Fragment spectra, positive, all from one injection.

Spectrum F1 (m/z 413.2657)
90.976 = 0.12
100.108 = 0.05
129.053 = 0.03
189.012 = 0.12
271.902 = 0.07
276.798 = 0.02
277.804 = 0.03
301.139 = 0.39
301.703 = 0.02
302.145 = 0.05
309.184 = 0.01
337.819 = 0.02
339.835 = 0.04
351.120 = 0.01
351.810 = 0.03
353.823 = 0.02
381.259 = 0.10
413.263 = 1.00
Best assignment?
Tentatively Dioctyl Phthalate, CCCCCCCCOC(=O)c1ccccc1C(=O)OCCCCCCCC or a related isomer (C24H38O4, [M+Na]+). Elutes at 79.4 min.

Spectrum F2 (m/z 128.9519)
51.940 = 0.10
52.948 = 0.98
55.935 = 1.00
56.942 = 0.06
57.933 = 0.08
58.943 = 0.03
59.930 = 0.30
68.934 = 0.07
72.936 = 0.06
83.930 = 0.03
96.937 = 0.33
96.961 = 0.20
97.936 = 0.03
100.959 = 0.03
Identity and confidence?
Reads as inorganic or metal-containing ion. (p = 0.80). Elutes at 79.5 min.

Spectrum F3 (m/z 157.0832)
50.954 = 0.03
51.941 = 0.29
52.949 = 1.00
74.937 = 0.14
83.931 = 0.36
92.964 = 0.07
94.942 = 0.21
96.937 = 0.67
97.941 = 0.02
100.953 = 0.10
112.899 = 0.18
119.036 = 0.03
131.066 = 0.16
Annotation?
Reads as inorganic or metal-containing ion. (p = 0.80). Elutes at 79.5 min.

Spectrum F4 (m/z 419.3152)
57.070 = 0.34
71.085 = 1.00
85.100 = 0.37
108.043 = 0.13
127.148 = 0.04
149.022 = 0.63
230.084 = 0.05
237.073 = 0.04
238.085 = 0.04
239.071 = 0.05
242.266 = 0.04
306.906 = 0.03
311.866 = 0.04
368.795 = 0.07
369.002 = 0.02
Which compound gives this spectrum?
Best ion formula, uncertain: C26H43O4+. This spectrum alone may not be enough to confirm it. (p = 0.72). Elutes at 79.6 min.
Peak assignments: 149.022 = C8H5O3+; 127.148 = C9H19+; 85.100 = C6H13+; 71.085 = C5H11+; 57.070 = C4H9+

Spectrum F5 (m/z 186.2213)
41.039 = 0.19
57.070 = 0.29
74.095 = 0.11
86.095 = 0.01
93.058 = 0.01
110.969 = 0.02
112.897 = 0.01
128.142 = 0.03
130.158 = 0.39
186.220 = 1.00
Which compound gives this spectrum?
Ion formula C12H28N+; adduct and structure open. (p = 1.00). Elutes at 79.7 min.
Peak assignments: 186.220 = C12H28N+ (precursor); 128.142 = C8H18N+ loss of C4H10; 74.095 = C4H12N+; 57.070 = C4H9+; 41.039 = C3H5+

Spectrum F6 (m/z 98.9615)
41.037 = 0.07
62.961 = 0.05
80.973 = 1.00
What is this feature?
Reads as inorganic or metal-containing ion. A better scan would help confirm this. (p = 0.78). Elutes at 79.7 min.

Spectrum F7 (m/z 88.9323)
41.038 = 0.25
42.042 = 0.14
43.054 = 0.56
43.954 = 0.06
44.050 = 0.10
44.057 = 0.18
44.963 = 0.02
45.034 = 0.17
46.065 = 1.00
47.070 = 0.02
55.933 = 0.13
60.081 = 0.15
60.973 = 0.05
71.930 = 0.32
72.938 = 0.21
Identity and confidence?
Likely iron adduct ion: FeHO2+. (p = 0.97). Elutes at 79.7 min.

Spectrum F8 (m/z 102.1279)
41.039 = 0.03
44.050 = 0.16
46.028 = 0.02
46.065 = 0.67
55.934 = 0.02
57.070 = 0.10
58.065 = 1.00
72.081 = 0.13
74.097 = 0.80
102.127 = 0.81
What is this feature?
Tentatively Triethylamine, CCN(CC)CC or a related isomer (C6H15N, [M+H]+). (p = 0.50). Elutes at 79.9 min.
Candidates for C6H15N [M+H]+, with the chance of each: Triethylamine, CCN(CC)CC: 0.48; something else: 0.52
Peak assignments: 102.127 = C6H16N+ (precursor); 74.097 = C4H12N+ loss of C2H4; 72.081 = C4H10N+ loss of C2H6; 58.065 = C3H8N+ loss of C3H8; 57.070 = C4H9+ loss of C2H7N; 46.065 = C2H8N+ loss of C4H8; 44.050 = C2H6N+ loss of C4H10

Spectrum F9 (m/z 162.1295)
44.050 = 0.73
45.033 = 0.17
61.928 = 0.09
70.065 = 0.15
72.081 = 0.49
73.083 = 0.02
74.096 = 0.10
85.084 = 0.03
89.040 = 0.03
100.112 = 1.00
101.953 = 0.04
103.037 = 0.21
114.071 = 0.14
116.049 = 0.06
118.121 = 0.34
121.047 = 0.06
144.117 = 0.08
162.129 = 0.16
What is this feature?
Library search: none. No formula scored well. Small ions: 74.096 C4H12N+, 72.081 C4H10N+, 70.065 C4H8N+, 44.050 C2H6N+. Often a marker: 70.065 (proline immonium); isomers are possible. Elutes at 80.0 min.

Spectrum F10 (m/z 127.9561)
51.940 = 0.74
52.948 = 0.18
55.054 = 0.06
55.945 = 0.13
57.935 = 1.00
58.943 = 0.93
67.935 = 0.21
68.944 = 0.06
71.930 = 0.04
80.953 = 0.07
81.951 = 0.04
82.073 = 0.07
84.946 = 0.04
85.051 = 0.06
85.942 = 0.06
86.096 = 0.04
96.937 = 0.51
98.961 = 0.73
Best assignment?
Reads as inorganic or metal-containing ion. (p = 0.80). Elutes at 80.0 min.

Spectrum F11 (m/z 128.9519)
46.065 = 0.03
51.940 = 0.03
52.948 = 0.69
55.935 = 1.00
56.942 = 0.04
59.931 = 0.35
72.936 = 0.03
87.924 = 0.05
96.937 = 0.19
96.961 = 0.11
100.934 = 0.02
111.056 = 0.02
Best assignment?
Reads as inorganic or metal-containing ion. (p = 0.80). Elutes at 80.1 min.

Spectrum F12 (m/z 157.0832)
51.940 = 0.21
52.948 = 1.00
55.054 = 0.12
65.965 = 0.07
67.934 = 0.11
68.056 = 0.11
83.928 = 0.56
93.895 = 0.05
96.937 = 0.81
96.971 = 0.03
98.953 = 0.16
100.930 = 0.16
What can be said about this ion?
Reads as inorganic or metal-containing ion. (p = 0.80). Elutes at 80.2 min.

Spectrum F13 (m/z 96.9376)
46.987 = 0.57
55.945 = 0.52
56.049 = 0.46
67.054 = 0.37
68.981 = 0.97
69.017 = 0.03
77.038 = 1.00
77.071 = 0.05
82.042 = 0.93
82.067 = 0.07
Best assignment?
Reads as inorganic or metal-containing ion. A better scan would help confirm this. (p = 0.77). Elutes at 80.2 min.

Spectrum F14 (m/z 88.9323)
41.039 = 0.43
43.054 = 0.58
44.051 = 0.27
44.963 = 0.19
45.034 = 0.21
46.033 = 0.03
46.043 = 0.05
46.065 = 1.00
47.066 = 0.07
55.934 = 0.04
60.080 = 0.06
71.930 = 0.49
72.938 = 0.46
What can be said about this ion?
Likely iron adduct ion: FeHO2+. (p = 0.97). Elutes at 80.3 min.

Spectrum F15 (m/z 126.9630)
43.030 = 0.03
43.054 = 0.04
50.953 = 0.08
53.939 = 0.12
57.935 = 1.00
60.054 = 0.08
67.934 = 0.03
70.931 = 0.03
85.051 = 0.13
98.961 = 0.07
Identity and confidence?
Reads as inorganic or metal-containing ion. (p = 0.80). Elutes at 80.4 min.

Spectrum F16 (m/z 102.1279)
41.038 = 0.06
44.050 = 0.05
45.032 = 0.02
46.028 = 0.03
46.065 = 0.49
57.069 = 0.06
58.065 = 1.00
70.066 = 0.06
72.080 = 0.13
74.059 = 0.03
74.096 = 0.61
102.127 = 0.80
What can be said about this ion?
Tentatively Triethylamine, CCN(CC)CC or a related isomer (C6H15N, [M+H]+). Class: Organonitrogen compounds. (p = 0.50). Elutes at 80.4 min.
Candidates for C6H15N [M+H]+, with the chance of each: Triethylamine, CCN(CC)CC: 0.47; something else: 0.53
Peak assignments: 102.127 = C6H16N+ (precursor); 74.096 = C4H12N+ loss of C2H4; 72.080 = C4H10N+ loss of C2H6; 58.065 = C3H8N+ loss of C3H8; 57.069 = C4H9+ loss of C2H7N; 46.065 = C2H8N+ loss of C4H8; 44.050 = C2H6N+ loss of C4H10; 41.038 = C3H5+ loss of C3H11N

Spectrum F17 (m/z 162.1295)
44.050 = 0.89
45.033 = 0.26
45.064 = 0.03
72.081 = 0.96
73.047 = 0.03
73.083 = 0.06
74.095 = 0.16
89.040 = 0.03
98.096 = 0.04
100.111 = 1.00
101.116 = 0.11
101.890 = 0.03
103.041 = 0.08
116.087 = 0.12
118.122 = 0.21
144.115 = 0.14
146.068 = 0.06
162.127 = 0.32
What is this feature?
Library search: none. No formula scored well. Mass differences fit C2H6O to 116.087. Small ions: 72.081 C4H10N+, 44.050 C2H6N+. Elutes at 80.6 min.

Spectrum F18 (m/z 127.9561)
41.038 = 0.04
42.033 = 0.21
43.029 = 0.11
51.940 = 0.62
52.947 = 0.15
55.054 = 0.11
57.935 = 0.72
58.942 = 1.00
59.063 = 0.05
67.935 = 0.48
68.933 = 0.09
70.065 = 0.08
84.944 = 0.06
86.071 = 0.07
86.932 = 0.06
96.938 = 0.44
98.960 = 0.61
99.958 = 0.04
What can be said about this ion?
Reads as inorganic or metal-containing ion. (p = 0.80). Elutes at 80.6 min.

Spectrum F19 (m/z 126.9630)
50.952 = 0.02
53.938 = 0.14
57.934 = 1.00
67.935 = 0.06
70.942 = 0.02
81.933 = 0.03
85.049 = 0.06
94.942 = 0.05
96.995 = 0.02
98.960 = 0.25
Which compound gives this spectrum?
Reads as inorganic or metal-containing ion. (p = 0.80). Elutes at 80.6 min.

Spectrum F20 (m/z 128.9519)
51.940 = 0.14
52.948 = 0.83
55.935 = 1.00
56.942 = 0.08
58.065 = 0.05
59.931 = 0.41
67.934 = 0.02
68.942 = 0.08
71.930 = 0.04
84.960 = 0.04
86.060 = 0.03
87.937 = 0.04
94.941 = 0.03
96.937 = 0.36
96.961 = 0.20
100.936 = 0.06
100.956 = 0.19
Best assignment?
Reads as inorganic or metal-containing ion. (p = 0.80). Elutes at 80.7 min.

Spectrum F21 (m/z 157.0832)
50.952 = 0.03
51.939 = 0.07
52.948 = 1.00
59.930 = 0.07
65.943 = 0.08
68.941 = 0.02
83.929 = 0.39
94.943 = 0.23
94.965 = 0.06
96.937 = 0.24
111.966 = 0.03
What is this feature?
Reads as inorganic or metal-containing ion. (p = 0.80). Elutes at 80.7 min.

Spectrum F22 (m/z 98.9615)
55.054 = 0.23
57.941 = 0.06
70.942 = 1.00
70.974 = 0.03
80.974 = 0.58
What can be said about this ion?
Reads as inorganic or metal-containing ion. (p = 0.80). Elutes at 80.8 min.

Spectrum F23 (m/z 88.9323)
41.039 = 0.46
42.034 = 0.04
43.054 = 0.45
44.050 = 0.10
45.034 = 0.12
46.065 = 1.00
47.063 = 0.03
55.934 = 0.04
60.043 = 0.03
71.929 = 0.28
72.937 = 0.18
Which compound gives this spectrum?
Likely iron adduct ion: FeHO2+. (p = 0.97). Elutes at 80.9 min.

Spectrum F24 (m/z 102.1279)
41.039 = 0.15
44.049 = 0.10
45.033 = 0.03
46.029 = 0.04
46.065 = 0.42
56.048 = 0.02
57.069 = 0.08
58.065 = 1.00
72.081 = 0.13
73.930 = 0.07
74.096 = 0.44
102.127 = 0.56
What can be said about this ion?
Tentatively Triethylamine, CCN(CC)CC or a related isomer (C6H15N, [M+H]+). (p = 0.50). Elutes at 80.9 min.
Candidates for C6H15N [M+H]+, with the chance of each: Triethylamine, CCN(CC)CC: 0.47; something else: 0.53
Peak assignments: 102.127 = C6H16N+ (precursor); 74.096 = C4H12N+ loss of C2H4; 72.081 = C4H10N+ loss of C2H6; 58.065 = C3H8N+ loss of C3H8; 57.069 = C4H9+ loss of C2H7N; 46.065 = C2H8N+ loss of C4H8; 44.049 = C2H6N+ loss of C4H10; 41.039 = C3H5+ loss of C3H11N

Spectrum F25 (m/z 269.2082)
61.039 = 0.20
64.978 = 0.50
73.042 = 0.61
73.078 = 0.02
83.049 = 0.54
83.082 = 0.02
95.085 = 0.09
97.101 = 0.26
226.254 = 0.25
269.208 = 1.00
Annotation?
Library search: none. No formula scored well. Elutes at 81.1 min.

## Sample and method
Source: Homo sapiens
MS platform: 6545 Q-TOF LC/MS
Study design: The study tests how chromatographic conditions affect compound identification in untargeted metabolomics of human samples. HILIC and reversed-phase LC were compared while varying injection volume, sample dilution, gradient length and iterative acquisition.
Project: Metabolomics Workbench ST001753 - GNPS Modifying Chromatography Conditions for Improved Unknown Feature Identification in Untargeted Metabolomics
Keywords: GNPS
Repository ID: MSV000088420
